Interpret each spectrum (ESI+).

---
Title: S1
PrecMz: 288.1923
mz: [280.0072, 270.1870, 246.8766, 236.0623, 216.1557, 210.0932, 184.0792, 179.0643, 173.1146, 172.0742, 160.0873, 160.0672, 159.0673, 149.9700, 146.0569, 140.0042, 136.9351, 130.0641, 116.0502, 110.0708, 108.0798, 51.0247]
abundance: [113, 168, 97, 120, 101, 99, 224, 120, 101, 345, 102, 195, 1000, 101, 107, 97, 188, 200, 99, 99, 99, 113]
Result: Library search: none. No confident formula. Eluted at 4.9 min.

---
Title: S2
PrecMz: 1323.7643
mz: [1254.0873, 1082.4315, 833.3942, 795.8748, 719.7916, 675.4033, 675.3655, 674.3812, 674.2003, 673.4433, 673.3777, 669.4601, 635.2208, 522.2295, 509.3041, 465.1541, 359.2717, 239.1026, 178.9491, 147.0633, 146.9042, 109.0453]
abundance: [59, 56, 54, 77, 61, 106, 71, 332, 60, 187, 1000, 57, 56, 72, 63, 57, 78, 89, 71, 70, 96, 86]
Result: Ion formula C64H116NaO26+; adduct and structure open. This ion alone may not settle the call. Some main peaks are unassigned, so the spectrum may be mixed. Eluted at 7.0 min.

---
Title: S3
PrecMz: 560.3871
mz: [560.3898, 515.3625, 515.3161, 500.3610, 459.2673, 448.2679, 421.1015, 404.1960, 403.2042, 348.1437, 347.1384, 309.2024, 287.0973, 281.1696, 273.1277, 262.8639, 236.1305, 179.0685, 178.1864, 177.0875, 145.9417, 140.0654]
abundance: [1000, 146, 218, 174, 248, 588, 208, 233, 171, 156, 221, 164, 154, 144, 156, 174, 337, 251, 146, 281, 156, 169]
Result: Ion formula probably C31H55NNaO6+. A better scan would help confirm this. Eluted at 9.6 min.

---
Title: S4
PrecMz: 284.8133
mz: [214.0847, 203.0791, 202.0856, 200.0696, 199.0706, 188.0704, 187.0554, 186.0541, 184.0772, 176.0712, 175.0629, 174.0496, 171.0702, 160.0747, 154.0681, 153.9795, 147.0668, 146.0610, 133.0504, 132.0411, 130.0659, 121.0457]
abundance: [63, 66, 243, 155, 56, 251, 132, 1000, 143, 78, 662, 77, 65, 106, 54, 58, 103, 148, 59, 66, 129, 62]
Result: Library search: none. No confident formula. Eluted at 10.2 min.

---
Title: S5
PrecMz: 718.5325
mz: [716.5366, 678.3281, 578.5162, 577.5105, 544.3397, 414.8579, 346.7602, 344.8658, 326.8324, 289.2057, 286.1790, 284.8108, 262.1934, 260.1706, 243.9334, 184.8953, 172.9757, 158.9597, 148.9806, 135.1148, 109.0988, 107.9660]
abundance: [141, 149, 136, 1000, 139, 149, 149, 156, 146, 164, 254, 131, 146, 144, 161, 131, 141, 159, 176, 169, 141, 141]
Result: Ion formula C39H77NO8P+; adduct and structure open. A better scan would help confirm this. Eluted at 10.7 min.

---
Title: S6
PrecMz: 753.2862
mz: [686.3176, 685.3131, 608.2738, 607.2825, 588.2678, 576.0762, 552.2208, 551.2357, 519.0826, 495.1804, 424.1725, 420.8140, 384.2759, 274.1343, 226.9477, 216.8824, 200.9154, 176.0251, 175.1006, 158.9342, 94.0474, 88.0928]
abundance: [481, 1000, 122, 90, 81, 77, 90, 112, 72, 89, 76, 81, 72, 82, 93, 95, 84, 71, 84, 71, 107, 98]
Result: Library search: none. Tentative formulas, best first: C39H49N2O9S2+, score 0.22. Eluted at 13.1 min.

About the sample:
Organism listed for the study: Homo sapiens
MS platform: maXis
Preparation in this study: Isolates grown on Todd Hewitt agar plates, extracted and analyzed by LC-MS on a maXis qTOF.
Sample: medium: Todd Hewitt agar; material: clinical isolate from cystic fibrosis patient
Dataset: CF Strains Todd Hewitt Agar
Accession: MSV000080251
